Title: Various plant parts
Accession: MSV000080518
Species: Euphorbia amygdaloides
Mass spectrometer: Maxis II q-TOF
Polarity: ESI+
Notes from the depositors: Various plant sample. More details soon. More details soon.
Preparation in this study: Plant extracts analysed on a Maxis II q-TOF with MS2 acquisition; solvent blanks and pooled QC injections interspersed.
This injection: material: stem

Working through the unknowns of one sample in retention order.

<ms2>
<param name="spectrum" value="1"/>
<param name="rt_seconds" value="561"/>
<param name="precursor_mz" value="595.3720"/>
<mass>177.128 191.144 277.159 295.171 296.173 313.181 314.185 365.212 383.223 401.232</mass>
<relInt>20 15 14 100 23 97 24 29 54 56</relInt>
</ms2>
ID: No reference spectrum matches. Formula candidates: C33H56O7P+, score 0.09.

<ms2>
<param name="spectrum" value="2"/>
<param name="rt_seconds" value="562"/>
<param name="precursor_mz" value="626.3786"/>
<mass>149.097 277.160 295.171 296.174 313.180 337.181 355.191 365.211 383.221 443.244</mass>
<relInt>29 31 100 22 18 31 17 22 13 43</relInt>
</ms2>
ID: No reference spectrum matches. Formula candidates: C33H57NO8P+, score 0.13.

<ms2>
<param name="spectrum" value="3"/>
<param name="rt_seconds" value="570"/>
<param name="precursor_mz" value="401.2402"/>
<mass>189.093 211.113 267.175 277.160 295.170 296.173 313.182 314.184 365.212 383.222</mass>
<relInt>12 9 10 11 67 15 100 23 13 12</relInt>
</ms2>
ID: Likely calcium adduct ion: CaC18H39N3O2S+. Estimated probability 0.55.

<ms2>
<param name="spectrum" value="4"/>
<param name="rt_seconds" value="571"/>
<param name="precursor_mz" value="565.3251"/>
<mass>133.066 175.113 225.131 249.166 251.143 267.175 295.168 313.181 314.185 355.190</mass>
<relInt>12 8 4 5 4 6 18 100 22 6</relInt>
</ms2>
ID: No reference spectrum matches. Formula candidates: C31H50O7P+, score 0.12.

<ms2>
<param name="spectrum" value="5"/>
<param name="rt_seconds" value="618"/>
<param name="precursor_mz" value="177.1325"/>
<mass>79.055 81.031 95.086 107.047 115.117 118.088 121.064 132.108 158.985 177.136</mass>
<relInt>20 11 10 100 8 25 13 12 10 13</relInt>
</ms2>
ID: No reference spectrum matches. Formula: undetermined.

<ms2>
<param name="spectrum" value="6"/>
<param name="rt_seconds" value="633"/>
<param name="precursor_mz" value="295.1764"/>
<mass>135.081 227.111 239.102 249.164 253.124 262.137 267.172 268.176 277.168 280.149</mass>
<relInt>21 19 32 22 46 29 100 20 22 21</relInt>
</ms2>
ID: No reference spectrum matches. Formula: undetermined. Precursor loses H2O to 277.168.

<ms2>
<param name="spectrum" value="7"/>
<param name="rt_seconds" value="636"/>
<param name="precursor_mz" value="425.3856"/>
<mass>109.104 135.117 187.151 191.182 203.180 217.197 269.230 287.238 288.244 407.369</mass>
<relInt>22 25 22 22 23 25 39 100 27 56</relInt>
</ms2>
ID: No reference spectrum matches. Formula: undetermined. Small ions: 135.117 C10H15+.

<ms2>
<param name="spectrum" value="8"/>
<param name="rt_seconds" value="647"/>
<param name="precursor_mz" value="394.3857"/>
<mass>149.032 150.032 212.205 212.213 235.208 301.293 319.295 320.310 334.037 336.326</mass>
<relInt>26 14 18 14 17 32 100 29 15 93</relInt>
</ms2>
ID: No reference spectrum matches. Formula: undetermined.
